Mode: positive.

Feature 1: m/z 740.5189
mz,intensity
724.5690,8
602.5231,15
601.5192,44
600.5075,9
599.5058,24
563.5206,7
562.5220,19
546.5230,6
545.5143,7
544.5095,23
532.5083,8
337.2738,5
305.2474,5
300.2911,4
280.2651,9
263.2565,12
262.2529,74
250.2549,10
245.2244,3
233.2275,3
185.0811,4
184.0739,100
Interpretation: Fragments: 601.5192 C39H69O4+, 599.5058 C39H67O4+, 262.2529 C18H32N+, 184.0739 C5H15NO4P+. Ion formula probably C41H75NO8P+. Class: Glycerophospholipids. Confidence 0.76. Elutes at 10.4 min.

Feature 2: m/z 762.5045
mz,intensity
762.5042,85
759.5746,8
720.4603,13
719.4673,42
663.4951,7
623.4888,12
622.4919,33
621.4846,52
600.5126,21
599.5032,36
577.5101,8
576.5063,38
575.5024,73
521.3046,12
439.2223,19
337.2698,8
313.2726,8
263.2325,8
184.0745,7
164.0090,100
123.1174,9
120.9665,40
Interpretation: Precursor loses C3H6 to 720.4603, C2H8NO4P to 621.4846. Fragment formulas: 719.4673 C39H69NaO8P+, 622.4919 C35H70NNaO4P+, 164.0090 C2H8NNaO4P+. Ion formula probably C41H74NNaO8P+. Class: Glycerophospholipids. Confidence 0.59. Elutes at 10.9 min.

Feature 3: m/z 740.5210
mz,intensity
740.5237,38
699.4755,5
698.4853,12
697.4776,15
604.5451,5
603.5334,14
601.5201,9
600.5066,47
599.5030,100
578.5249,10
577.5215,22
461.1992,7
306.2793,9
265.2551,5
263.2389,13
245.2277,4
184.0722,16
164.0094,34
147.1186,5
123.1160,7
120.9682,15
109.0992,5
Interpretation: Precursor loses C2H8NO4P to 599.5030. Ion formula probably C41H75NO8P+. This ion alone may not settle the call. Confidence 0.58. Elutes at 11.3 min.

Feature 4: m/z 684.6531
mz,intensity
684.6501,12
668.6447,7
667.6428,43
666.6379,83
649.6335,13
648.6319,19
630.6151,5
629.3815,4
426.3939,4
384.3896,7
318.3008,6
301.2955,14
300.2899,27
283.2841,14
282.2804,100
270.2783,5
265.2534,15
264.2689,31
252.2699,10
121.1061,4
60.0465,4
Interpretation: Precursor loses 2 H2O to 648.6319. Assigned ions: 666.6379 C42H84NO4+, 282.2804 C18H36NO+, 264.2689 C18H34N+. Tentatively the lipid Cer 42:0;O4 (C42H85NO5, [M+H]+). Confidence 0.53. Elutes at 11.4 min.

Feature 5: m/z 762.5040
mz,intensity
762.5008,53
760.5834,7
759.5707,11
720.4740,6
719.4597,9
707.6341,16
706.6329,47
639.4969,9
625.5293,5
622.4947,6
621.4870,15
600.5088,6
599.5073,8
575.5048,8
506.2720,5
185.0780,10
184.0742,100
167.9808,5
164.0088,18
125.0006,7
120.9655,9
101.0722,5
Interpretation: Precursor loses C2H8NO4P to 621.4870. Peaks explained: 719.4597 C39H69NaO8P+, 164.0088 C2H8NNaO4P+. Ion formula probably C41H74NNaO8P+. Class: Glycerophospholipids. Confidence 0.64. Elutes at 11.5 min.

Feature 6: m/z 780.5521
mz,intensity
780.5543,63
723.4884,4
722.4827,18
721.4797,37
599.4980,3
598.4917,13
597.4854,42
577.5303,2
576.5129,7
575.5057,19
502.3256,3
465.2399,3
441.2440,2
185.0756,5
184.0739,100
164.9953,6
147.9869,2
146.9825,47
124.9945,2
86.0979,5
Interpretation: Precursor loses C3H9N to 721.4797. Main product ions: 721.4797 C39H71NaO8P+, 146.9825 C2H5NaO4P+. Ion formula probably C42H80NNaO8P+. Class: Glycerophospholipids. Confidence 0.62. Elutes at 11.7 min.

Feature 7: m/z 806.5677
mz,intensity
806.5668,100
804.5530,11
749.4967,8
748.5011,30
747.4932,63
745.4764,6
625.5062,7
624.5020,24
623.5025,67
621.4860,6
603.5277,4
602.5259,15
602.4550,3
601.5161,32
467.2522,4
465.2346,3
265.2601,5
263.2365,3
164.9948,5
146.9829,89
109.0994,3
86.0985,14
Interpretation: Precursor loses C3H9N to 747.4932. Fragments: 747.4932 C41H73NaO8P+, 146.9829 C2H5NaO4P+. Ion formula probably C44H82NNaO8P+. Class: Glycerophospholipids. Confidence 0.74. Elutes at 12.0 min.

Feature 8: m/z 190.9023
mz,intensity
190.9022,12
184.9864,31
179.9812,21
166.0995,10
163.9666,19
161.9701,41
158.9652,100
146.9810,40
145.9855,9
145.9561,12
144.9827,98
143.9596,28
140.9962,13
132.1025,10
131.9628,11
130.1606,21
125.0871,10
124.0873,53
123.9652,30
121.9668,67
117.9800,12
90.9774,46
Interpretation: Reads as inorganic or metal-containing ion. Confidence 0.80. Elutes at 12.5 min.

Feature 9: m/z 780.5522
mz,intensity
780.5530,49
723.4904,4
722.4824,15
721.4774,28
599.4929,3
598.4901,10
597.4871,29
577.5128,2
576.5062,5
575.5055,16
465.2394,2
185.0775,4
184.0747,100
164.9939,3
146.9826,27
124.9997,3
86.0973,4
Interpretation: Precursor loses C3H9N to 721.4774. Assigned ions: 721.4774 C39H71NaO8P+, 146.9826 C2H5NaO4P+. Ion formula probably C42H80NNaO8P+. Class: Glycerophospholipids. Confidence 0.62. Elutes at 12.5 min.

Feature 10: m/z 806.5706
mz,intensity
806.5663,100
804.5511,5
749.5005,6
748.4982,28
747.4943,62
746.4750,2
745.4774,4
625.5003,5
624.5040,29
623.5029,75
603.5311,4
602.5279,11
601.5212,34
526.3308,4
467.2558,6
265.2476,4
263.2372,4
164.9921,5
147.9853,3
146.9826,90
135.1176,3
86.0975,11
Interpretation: Precursor loses C3H9N to 747.4943. Fragments: 747.4943 C41H73NaO8P+, 146.9826 C2H5NaO4P+, 86.0975 C5H12N+. Ion formula probably C44H82NNaO8P+. Class: Glycerophospholipids. Confidence 0.74. Elutes at 12.7 min.

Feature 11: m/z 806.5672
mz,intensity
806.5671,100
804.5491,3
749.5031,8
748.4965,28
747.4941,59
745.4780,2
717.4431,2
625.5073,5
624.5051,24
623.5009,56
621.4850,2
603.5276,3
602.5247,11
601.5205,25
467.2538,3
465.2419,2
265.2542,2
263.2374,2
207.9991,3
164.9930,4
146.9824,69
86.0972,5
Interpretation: Precursor loses C3H9N to 747.4941. Fragment formulas: 747.4941 C41H73NaO8P+, 146.9824 C2H5NaO4P+. Ion formula probably C44H82NNaO8P+. Class: Glycerophospholipids. Confidence 0.74. Elutes at 13.1 min.

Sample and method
Source given for the study: food metagenome
MS platform: maXis
Preparation in this study: Standard ethanol extraction; C18 reversed-phase UHPLC; Bruker maXis Impact QTOF, positive polarity LC-MS/MS.
Method: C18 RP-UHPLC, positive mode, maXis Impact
Material: taro root
Extract: ethanol
Study: GFOP - Food - Plate20 fruit/veg
Repository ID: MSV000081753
